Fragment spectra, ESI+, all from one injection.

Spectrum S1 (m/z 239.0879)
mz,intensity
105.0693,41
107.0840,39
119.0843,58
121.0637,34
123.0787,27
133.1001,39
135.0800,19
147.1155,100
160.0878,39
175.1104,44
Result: No annotation. tR 2.9 min.

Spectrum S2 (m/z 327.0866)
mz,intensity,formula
207.0810,7,
211.0746,7,C14H11O2+
219.0764,8,
235.0751,8,C16H11O2+ (loss of C2H4O4)
237.0879,8,C16H13O2+ (loss of C2H2O4)
253.0844,19,C16H13O3+ (loss of C2H2O3)
263.0690,100,C17H11O3+ (loss of CH2O2 + H2O)
264.0732,21,
281.0789,23,C17H13O4+ (loss of CH2O2)
309.0721,7,C18H13O5+ (loss of H2O)
Result: C18H15O6+; most likely C18H14O6 as [M+H]+. No structure assigned. Estimated probability 0.85. tR 2.9 min.

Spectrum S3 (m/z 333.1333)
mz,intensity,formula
123.0433,88,C7H7O2+
145.0636,55,C10H9O+
149.0587,100,C9H9O2+
159.0800,13,C11H11O+
161.0590,38,C10H9O2+
179.0691,35,C10H11O3+
187.0742,25,C12H11O2+
205.0855,15,C12H13O3+
255.1011,18,C16H15O3+ (loss of C2H6O3)
279.0996,35,C18H15O3+ (loss of 3 H2O)
Result: Ion formula probably C18H21O6+. Estimated probability 0.85. tR 3.0 min.

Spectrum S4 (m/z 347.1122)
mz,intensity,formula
123.0431,10,C7H7O2+
195.0800,10,C14H11O+
223.0738,33,C15H11O2+
237.0912,28,C16H13O2+
241.0841,23,C15H13O3+
265.0848,100,C17H13O3+ (loss of CH6O4)
266.0891,18,
283.0980,19,
293.0801,9,C18H13O4+ (loss of 3 H2O)
311.0906,33,C18H15O5+ (loss of 2 H2O)
Result: Ion formula probably C18H19O7+. Estimated probability 0.50. tR 3.2 min.

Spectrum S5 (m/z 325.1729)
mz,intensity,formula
91.0527,6,C7H7+
124.0758,7,C7H10NO+
136.0744,41,C8H10NO+
163.0721,5,
164.0700,100,C9H10NO2+
165.0736,9,
182.0793,12,C9H12NO3+
194.0499,5,
289.1361,6,
292.2243,6,
Result: Ion formula probably C16H25N2O5+. This scan alone may not settle the call. Estimated probability 0.70. tR 3.2 min.

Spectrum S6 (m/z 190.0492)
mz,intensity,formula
89.0368,8,C7H5+
116.0484,93,C8H6N+ (loss of C2H2O3)
117.0501,6,
144.0431,100,C9H6NO+ (loss of CH2O2)
145.0462,9,
162.0540,63,C9H8NO2+ (loss of CO)
163.0541,6,
Result: Tentatively Kynurenic acid, O=C(O)c1cc(=O)c2ccccc2[nH]1 or a related isomer (C10H7NO3, [M+H]+). Estimated probability 0.52. tR 3.4 min.
Ranked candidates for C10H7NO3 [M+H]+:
- Kynurenic acid, O=C(O)c1cc(=O)c2ccccc2[nH]1 (0.48)
- 8-hydroxy-2-quinolinecarboxylic acid, O=C(O)c1ccc2cccc(O)c2n1 (0.05)
- other (0.47)

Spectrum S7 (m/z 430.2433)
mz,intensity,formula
99.0432,7,C5H7O2+
102.0902,8,C5H12NO+
115.0381,14,C5H7O3+ (*C(=O)CCC(=O)OC)
123.1155,17,C9H15+
159.0645,43,C7H11O4+ (*CCOC(=O)CCC(=O)OC)
176.0890,5,C7H14NO4+
216.1224,100,C10H18NO4+
217.1247,8,
242.1369,7,C12H20NO4+
430.2424,10,precursor
Result: [M+H]+ of C21H35NO8, probably COC(=O)CCC(=O)OCCN1C(C)(C)CC(OC(=O)CCC(=O)OC)CC1(C)C. Estimated probability 0.78. tR 3.5 min.
Ranked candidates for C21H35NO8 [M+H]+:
- COC(=O)CCC(=O)OCCN1C(C)(C)CC(OC(=O)CCC(=O)OC)CC1(C)C (0.78)
- other (0.22)

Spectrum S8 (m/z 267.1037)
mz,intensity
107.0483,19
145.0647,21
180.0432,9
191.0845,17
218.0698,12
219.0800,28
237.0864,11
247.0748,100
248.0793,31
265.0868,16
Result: Ion formula probably C17H15O3+. Possibly formed in the source. tR 3.5 min.

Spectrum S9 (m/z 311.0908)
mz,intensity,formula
107.0482,14,C7H7O+
145.0632,6,C10H9O+
211.0748,7,C14H11O2+
219.0797,16,C16H11O+ (loss of C2H4O4)
221.0946,6,C16H13O+ (loss of C2H2O4)
237.0906,11,C16H13O2+ (loss of C2H2O3)
247.0750,100,C17H11O2+ (loss of CH2O2 + H2O)
248.0788,15,
249.0881,5,C17H13O2+ (loss of CH2O3)
265.0847,12,C17H13O3+ (loss of CH2O2)
Result: C18H15O5+; most likely C18H14O5 as [M+H]+. No structure assigned. Estimated probability 0.88. tR 3.5 min.

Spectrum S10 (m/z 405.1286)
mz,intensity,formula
225.0642,23,C13H9N2O2+
245.1286,34,C14H17N2O2+
267.0750,29,C15H11N2O3+
281.0894,27,C16H13N2O3+
299.1025,36,C16H15N2O4+
309.0868,54,C17H13N2O4+ (loss of C2H8O4)
327.0972,100,C17H15N2O5+ (loss of C2H6O3)
345.1100,31,
355.0920,37,C18H15N2O6+ (loss of CH6O2)
373.1060,49,
Result: C19H21N2O8+; most likely C19H20N2O8 as [M+H]+. No structure assigned. Estimated probability 0.81. tR 3.5 min.

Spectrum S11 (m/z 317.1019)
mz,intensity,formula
107.0484,65,C7H7O+
133.0636,100,C9H9O+
145.0638,62,C10H9O+
161.0589,60,C10H9O2+
179.0697,33,C10H11O3+
187.0745,24,C12H11O2+
225.0902,49,C15H13O2+ (loss of C2H4O4)
239.1052,30,C16H15O2+ (loss of CH2O4)
257.0806,32,C15H13O4+ (loss of C2H4O2)
263.1045,32,
Result: C17H17O6+; most likely C17H16O6 as [M+H]+. No structure assigned. Estimated probability 0.82. tR 3.6 min.

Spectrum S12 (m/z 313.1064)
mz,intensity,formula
207.0799,25,C15H11O+
210.0669,17,
221.0954,43,C16H13O+ (loss of C2H4O4)
225.0900,62,C15H13O2+ (loss of C3H4O3)
249.0900,70,C17H13O2+ (loss of CH2O2 + H2O)
253.0849,18,C16H13O3+ (loss of C2H4O2)
267.1003,100,C17H15O3+ (loss of CH2O2)
268.1032,16,
277.0847,25,C18H13O3+ (loss of 2 H2O)
295.0954,26,C18H15O4+ (loss of H2O)
Result: C18H17O5+; most likely C18H16O5 as [M+H]+. No structure assigned. Estimated probability 0.90. tR 3.7 min.

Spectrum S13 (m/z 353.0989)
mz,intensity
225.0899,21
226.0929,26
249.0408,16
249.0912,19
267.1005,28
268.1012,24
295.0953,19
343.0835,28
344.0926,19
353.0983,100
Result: Unknown. tR 3.7 min.

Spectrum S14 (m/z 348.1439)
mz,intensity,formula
178.0816,35,
178.1232,45,
221.0973,27,
225.0891,50,C15H13O2+
249.0909,31,C17H13O2+ (loss of CH9NO4)
257.0828,21,
267.0991,100,C17H15O3+ (loss of CH7NO3)
295.0954,63,C18H15O4+ (loss of 2 H2O + NH3)
325.0707,21,
346.2590,24,
Result: Ion formula probably C18H22NO6+. Estimated probability 0.80. tR 3.8 min.

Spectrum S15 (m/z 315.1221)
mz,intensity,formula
107.0480,100,C7H7O+
123.0422,26,C7H7O2+
133.0633,36,C9H9O+
145.0622,13,C10H9O+
149.0586,91,C9H9O2+
150.0607,10,
161.0592,31,C10H9O2+
175.0735,10,C11H11O2+
261.0865,11,C18H13O2+ (loss of 3 H2O)
267.1003,10,C17H15O3+ (loss of CH4O2)
Result: C18H19O5+; most likely C18H18O5 as [M+H]+. No structure assigned. Estimated probability 0.94. tR 3.8 min.
Ranked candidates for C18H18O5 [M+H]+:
- 4-Hydroxyenterolactone, O=C1OCC(Cc2cccc(O)c2)C1Cc1ccc(O)c(O)c1 (0.23)
- 4'-Hydroxyenterolactone, O=C1OCC(Cc2ccc(O)c(O)c2)C1Cc1cccc(O)c1 (0.20)
- 5-Hydroxyenterolactone, O=C1OCC(Cc2cccc(O)c2)C1Cc1cc(O)cc(O)c1 (0.06)
- 2'-Hydroxyenterolactone, O=C1OCC(Cc2cccc(O)c2O)C1Cc1cccc(O)c1 (0.05)
- other (0.46)

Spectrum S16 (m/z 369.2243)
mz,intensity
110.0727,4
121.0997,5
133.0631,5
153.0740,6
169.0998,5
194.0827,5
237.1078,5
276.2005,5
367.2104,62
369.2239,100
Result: Ion formula probably C18H34NaO6+. This scan alone may not settle the call. tR 3.9 min.

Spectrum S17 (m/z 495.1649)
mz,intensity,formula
251.0707,8,C16H11O3+
371.1280,6,
381.1127,6,
395.1284,23,
413.1386,24,C26H21O5+ (loss of CH6O4)
414.1419,8,
423.1224,100,C27H19O5+ (loss of H8O4)
424.1261,31,
441.1324,11,C27H21O6+ (loss of 3 H2O)
459.1436,13,C27H23O7+ (loss of 2 H2O)
Result: Ion formula probably C27H27O9+. Estimated probability 0.52. tR 3.9 min.

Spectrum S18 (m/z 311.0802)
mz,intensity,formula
92.0482,16,C6H6N+ (*c1ccc(N)cc1)
108.0430,44,C6H6NO+
154.0597,10,C6H8N3O2+ (*Nc1cc(OC)nc(OC)n1)
156.0102,35,C6H6NO2S+ (*S(=O)(=O)c1ccc(N)cc1)
156.0755,100,C6H10N3O2+ (*Nc1cc(OC)nc(OC)n1)
157.0783,7,
173.0576,8,
218.0221,8,C6H8N3O4S+ (*S(=O)(=O)Nc1cc(OC)nc(OC)n1)
245.1015,10,C12H13N4O2+ (loss of H2O2S)
311.0799,13,precursor
Result: [M+H]+ of C12H14N4O4S, probably Sulfadimethoxine, COc1cc(NS(=O)(=O)c2ccc(N)cc2)nc(OC)n1. Estimated probability 0.79. tR 3.9 min.
Ranked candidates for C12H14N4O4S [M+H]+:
- Sulfadimethoxine, COc1cc(NS(=O)(=O)c2ccc(N)cc2)nc(OC)n1 (0.79)
- sulphamoprine, COc1cc(OC)nc(NS(=O)(=O)c2ccc(N)cc2)n1 (0.09)
- Sulfadoxine, COc1ncnc(NS(=O)(=O)c2ccc(N)cc2)c1OC (0.05)
- other (0.07)

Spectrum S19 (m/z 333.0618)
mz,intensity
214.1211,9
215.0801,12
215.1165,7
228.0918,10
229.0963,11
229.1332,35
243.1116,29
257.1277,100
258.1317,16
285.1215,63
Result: Composition C12H14N4NaO4S+; not identified further. Another ion of the same compound would help confirm this. Some main peaks are unassigned, so the spectrum may be mixed. tR 3.9 min.

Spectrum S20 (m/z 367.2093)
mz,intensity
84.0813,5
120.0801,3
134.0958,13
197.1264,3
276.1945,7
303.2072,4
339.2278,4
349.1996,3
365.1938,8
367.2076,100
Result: By mass alone: 134.0958 C9H12N+, 120.0801 C8H10N+, 84.0813 C5H10N+. Commonly read as 120.0801 (phenylalanine immonium), 84.0813 (lysine or pipecolate immonium), though other structures fit. tR 4.1 min.

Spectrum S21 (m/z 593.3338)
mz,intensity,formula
166.0862,8,C9H12NO2+
344.1701,8,
345.1810,75,
346.1834,13,
367.2069,6,
468.2498,100,
469.2545,26,
470.2640,46,
471.2653,16,
593.3321,79,
Result: Tentatively Urobilinogen, CCC1=C(C)C(Cc2[nH]c(Cc3[nH]c(CC4NC(=O)C(C)=C4CC)c(C)c3CCC(=O)O)c(CCC(=O)O)c2C)NC1=O (C33H44N4O6, [M+H]+). Estimated probability 0.58. tR 4.1 min.
Ranked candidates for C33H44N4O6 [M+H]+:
- Urobilinogen, CCC1=C(C)C(Cc2[nH]c(Cc3[nH]c(CC4NC(=O)C(C)=C4CC)c(C)c3CCC(=O)O)c(CCC(=O)O)c2C)NC1=O (0.58)
- CCC=C(C)C(Cc1[nH]c(C=C2N=C(CC3NC(=O)C(C)=C3CC)C(C)=C2CCC(=O)O)c(CCC(=O)O)c1C)NC=O (0.04)
- CCC1=C(C)C(Cc2[nH]c(Cc3[nH]c(CC4NC(=O)C(CC)=C4C)c(C)c3CCC(=O)O)c(CCC(=O)O)c2C)NC1=O (0.04)
- other (0.34)

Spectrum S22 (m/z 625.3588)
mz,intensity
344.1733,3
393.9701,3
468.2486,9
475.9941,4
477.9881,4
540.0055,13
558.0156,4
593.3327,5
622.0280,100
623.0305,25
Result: Composition C34H49N4O7+; not identified further. This scan alone may not settle the call. Some main peaks are unassigned, so the spectrum may be mixed. tR 4.2 min.

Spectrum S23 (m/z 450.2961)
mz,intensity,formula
95.0600,7,C5H7N2+
110.0713,31,C5H8N3+
123.1147,6,C9H15+
136.0605,12,C4H10NO4+
156.0752,31,C6H10N3O2+
404.2912,31,C23H38N3O3+ (loss of CH2O2)
405.2896,15,
406.2966,10,
432.2843,6,C24H38N3O4+ (loss of H2O)
450.2959,100,precursor
Result: C24H40N3O5+; most likely C24H39N3O5 as [M+H]+. No structure assigned. Estimated probability 0.77. tR 4.3 min.

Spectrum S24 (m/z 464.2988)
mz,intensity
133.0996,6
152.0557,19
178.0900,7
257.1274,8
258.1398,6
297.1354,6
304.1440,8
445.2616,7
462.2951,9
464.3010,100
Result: Ion formula probably C26H42NO6+. This scan alone may not settle the call. tR 4.3 min.

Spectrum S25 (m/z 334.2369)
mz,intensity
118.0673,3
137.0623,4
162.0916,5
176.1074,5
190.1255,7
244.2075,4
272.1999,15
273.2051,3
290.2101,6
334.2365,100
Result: Ion formula probably C20H32NO3+. tR 4.3 min.

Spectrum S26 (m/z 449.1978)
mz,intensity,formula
105.0670,15,
133.0641,100,C9H9O+
134.0673,10,
136.0593,14,
145.0645,22,C10H9O+
171.0794,9,C12H11O+
239.1080,17,
266.1204,9,
273.0992,9,
291.1143,10,
Result: Ion formula probably C27H29O6+. This scan alone may not settle the call. Estimated probability 0.77. tR 4.4 min.

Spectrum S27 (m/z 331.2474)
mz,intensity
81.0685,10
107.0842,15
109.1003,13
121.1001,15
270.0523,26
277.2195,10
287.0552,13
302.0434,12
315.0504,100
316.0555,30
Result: Ion formula probably C18H35O5+. Some main peaks are unassigned, so the spectrum may be mixed. tR 4.5 min.

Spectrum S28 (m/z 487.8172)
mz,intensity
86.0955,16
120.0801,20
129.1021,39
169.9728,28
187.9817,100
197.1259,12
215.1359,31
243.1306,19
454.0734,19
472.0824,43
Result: By mass alone: 120.0801 C8H10N+, 86.0955 C5H12N+. Commonly read as 120.0801 (phenylalanine immonium), 86.0955 (leucine or isoleucine immonium), though other structures fit. tR 4.7 min.

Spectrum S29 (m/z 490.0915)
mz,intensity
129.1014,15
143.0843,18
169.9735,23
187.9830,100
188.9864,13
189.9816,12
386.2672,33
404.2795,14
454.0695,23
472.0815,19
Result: Neutral losses: 2 H2O to 454.0695. tR 4.7 min.

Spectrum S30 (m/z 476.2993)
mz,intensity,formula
121.0979,7,
137.0545,5,
149.0954,8,C10H13O+
269.1091,8,
306.1278,6,
440.2758,16,C27H38NO4+ (loss of 2 H2O)
458.2875,70,C27H40NO5+ (loss of H2O)
459.2952,19,
473.2539,6,
476.3003,100,precursor
Result: C27H42NO6+; most likely C27H41NO6 as [M+H]+. No structure assigned. Estimated probability 0.82. tR 4.8 min.

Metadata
Sample origin: Ceratotherium simum simum
MS platform: maXis
Study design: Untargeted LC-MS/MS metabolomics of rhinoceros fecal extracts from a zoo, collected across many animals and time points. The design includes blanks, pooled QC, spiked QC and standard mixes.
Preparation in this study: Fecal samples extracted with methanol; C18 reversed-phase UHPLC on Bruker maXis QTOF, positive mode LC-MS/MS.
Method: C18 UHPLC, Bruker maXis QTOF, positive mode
Extract: methanol
Material: feces
Data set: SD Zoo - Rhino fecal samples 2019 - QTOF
